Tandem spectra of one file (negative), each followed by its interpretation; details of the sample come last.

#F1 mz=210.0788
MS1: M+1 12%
strong (>30%): 156.0575 [C9H6N3- loss of C2H2N2] 156.1856 183.0680 [C10H7N4- loss of HCN] 210.0802 [C11H8N5- precursor]
Interpretation: Ion C11H8N5-, likely [M-H]- of C11H9N5; structure open. Confidence 0.90. Eluted at 0.1 min. Collision energy 77.

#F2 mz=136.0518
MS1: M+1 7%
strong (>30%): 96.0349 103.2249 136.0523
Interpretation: The ion is C6H6N3O-. Another ion of the same compound would help confirm this. Eluted at 0.4 min. Collision energy 77.

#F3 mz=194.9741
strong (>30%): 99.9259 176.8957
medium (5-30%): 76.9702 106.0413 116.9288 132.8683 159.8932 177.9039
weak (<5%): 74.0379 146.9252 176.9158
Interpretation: Reads as inorganic or metal-containing ion. Confidence 0.80. The spectrum may be mixed. Eluted at 0.5 min. Collision energy 77.

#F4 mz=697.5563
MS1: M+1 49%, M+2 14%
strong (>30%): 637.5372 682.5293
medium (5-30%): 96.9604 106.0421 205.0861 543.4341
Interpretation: Reads as inorganic or metal-containing ion. Confidence 0.80. Eluted at 0.7 min. Collision energy 77.

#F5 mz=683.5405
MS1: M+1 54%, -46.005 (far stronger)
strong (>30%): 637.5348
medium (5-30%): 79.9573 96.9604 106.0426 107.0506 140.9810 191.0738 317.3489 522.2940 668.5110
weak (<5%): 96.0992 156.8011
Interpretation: Reads as inorganic or metal-containing ion. Confidence 0.80. Eluted at 0.7 min. Collision energy 77.

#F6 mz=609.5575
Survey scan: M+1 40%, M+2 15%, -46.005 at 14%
strong (>30%): 73.0295 [C3H5O2-] 297.2912 [C18H37N2O-] 325.3210 549.5168 563.5536 [C36H71N2O2- loss of CH2O2]
medium (5-30%): 87.0454 [C4H7O2-] 173.0618 [C11H9O2-] 219.1722 [C10H23N2O3-] 254.2492 [C16H32NO-] 283.2753 [C17H35N2O-] 307.9914 311.2696 311.3105 473.2876
Interpretation: The ion is C37H73N2O4-. A better scan would help confirm this. Confidence 0.96. Eluted at 0.7 min. Collision energy 77.

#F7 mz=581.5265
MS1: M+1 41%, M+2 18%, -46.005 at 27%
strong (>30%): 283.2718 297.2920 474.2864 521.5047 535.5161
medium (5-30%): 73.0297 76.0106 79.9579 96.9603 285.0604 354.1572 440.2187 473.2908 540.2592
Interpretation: Tentative composition C35H69N2O4-. A better scan would help confirm this. Eluted at 0.7 min. Collision energy 77.

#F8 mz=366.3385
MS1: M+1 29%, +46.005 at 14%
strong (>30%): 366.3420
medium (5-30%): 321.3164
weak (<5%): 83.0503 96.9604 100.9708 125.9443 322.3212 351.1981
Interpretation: Losses from the precursor: CH3NO to 321.3164. Formula: undetermined. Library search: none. Eluted at 0.7 min. Collision energy 77.

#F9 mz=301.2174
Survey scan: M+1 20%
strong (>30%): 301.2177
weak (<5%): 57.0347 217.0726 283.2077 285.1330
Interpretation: Ion C20H29O2-, likely [M-H]- of C20H30O2; structure open. Eluted at 0.7 min. Collision energy 77.

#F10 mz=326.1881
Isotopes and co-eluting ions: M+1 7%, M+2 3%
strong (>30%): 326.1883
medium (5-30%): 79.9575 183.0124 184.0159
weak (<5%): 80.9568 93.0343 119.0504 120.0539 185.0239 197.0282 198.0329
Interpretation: Ion C18H29O3S-, likely [M-H]- of C18H30O3S; structure open. Likely class: Benzene and substituted derivatives. What was isolated is the M+1 isotope of that ion. Confidence 0.92. Eluted at 0.8 min. Collision energy 77.

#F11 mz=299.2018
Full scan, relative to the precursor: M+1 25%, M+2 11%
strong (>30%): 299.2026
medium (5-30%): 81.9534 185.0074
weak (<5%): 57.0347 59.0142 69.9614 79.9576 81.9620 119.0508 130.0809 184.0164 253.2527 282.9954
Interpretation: Formula: undetermined. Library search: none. Eluted at 0.8 min. Collision energy 77.

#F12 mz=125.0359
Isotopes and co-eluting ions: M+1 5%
strong (>30%): 41.9986 [CNO- loss of C4H5NO] 125.0356 [C5H5N2O2- precursor]
medium (5-30%): 40.5894 66.7573 86.6039
Interpretation: The ion is C5H5N2O2-. A better scan would help confirm this. Confidence 0.98. Eluted at 1.2 min. Collision energy 77.
Chance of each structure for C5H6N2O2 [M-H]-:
Thymine, Cc1cnc(O)nc1O (43%)
6-methyl-1H-pyrimidine-2,4-dione, Cc1cc(=O)[nH]c(=O)[nH]1 (4%)
2-methylimidazole-2-carboxylic acid, CC1(C(=O)O)N=CC=N1 (4%)
something else (49%)

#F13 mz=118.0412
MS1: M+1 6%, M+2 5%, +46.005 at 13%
strong (>30%): 77.0149 [C4HN2- loss of C2H3N] 91.0307 [C5H3N2- loss of HCN] 100.9261 118.0415 [C6H4N3- precursor]
medium (5-30%): 50.0039 [C3N- loss of C3H4N2] 64.0193 [C4H2N- loss of C2H2N2]
Interpretation: Ion C6H4N3-, likely [M-H]- of C6H5N3; structure open. Confidence 0.95. Eluted at 1.3 min. Collision energy 77.
Chance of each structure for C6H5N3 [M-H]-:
5H-pyrrolo[2,3-b]pyrazine, c1cnc2[nH]ccc2n1 (7%)
propane-1,1,3-tricarbonitrile, N#CCCC(C#N)C#N (5%)
Pyrazolopyrimidine, c1cnc2ccnn2c1 (3%)
something else (85%)

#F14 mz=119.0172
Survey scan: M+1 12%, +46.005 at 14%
strong (>30%): 76.9702 [CHO2S- loss of C3H6] 119.0172 [C4H7O2S- precursor]
medium (5-30%): 59.9673 60.9753 [CHOS- loss of C3H6O] 101.0066 [C4H5OS- loss of H2O]
weak (<5%): 65.0148 94.9805 101.9241 117.0010
Interpretation: Tentative composition C4H7O2S-. Confidence 0.51. Eluted at 1.3 min. Collision energy 77.

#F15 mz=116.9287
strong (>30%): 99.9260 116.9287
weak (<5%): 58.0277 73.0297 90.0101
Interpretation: Reads as inorganic or metal-containing ion. Confidence 0.65. Eluted at 1.3 min. Collision energy 77.

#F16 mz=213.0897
strong (>30%): 53.9300 59.0144 65.0148 [C3HN2-] 66.0098 111.8814 114.9367 120.0567 [C6H6N3- loss of C4H3N3] 147.0685 [C7H7N4- loss of C3H2N2] 171.0686 [C9H7N4- loss of CH2N2] 186.0796 [C9H8N5- loss of HCN]
Interpretation: Tentative composition C10H9N6-. Confidence 0.59. The spectrum may be mixed. Eluted at 1.5 min. Collision energy 77.

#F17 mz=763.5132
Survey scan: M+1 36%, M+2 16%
strong (>30%): 281.2487 [C18H33O2-]
medium (5-30%): 152.9961 [C3H6O5P-] 171.0070 [C3H8O6P-] 255.2331 [C16H31O2-] 271.2283 [C16H31O3-] 297.2429 [C18H33O3-] 763.5131 [C40H76O11P- precursor]
weak (<5%): 96.9696 227.0333 253.2178 254.2209 255.2677 256.2364 282.2520 295.2644 296.2682 483.2762 491.2812 499.2701 509.2881
Interpretation: Tentative composition C40H76O11P-. Eluted at 1.5 min. Collision energy 77.

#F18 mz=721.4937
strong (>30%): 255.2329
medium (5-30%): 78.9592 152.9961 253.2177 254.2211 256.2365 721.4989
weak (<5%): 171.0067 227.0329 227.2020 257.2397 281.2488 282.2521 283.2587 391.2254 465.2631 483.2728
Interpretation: Tentative composition C38H72O10P-. Eluted at 1.6 min. Collision energy 77.

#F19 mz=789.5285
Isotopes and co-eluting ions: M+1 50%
strong (>30%): 281.2488 [C18H33O2-]
medium (5-30%): 152.9961 [C3H6O5P-] 171.0067 [C3H8O6P-] 297.2437 [C18H33O3-]
weak (<5%): 195.0063 227.0332 282.2522 295.2643 297.2872 491.2763 509.2870 525.2852 789.5311 [C42H78O11P- precursor]
Interpretation: Ion C42H78O11P-, likely [M-H]- of C42H79O11P; structure open. Likely class: Glycerophospholipids. Confidence 0.89. Eluted at 1.6 min. Collision energy 77.

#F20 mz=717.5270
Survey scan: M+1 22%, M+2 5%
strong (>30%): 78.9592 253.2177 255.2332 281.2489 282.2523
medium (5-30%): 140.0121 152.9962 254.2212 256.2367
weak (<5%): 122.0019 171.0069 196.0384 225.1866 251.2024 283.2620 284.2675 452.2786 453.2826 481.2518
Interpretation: Likely the lipid PE 34:1 (C39H76NO8P, [M-H]-). What was isolated is the M+1 isotope of that ion. Confidence 0.79. Eluted at 1.6 min. Collision energy 77.

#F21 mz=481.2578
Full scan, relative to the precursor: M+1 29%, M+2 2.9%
strong (>30%): 253.2177 [C16H29O2-]
medium (5-30%): 78.9592 [O3P-] 152.9961 [C3H6O5P-]
weak (<5%): 171.0066 245.0414 284.2669 481.2590 [C22H42O9P- precursor]
Interpretation: Likely the lipid LPG 16:1 (C22H43O9P, [M-H]-). Confidence 0.86. Eluted at 1.6 min. Collision energy 77.

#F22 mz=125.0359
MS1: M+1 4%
strong (>30%): 41.9986 [CNO- loss of C4H5NO] 125.0360 [C5H5N2O2- precursor]
Interpretation: The ion is C5H5N2O2-. A better scan would help confirm this. Confidence 0.97. Eluted at 1.6 min. Collision energy 77.
Chance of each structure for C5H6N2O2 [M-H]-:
Thymine, Cc1cnc(O)nc1O (14%)
something else (86%)

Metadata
Organism: Escherichia coli
MS platform: Thermo Orbitrap Exploris 240
Dose: 4x MIC
Strain: clinical isolate
Material: bacterial cell pellet
Time: 0 h
Study: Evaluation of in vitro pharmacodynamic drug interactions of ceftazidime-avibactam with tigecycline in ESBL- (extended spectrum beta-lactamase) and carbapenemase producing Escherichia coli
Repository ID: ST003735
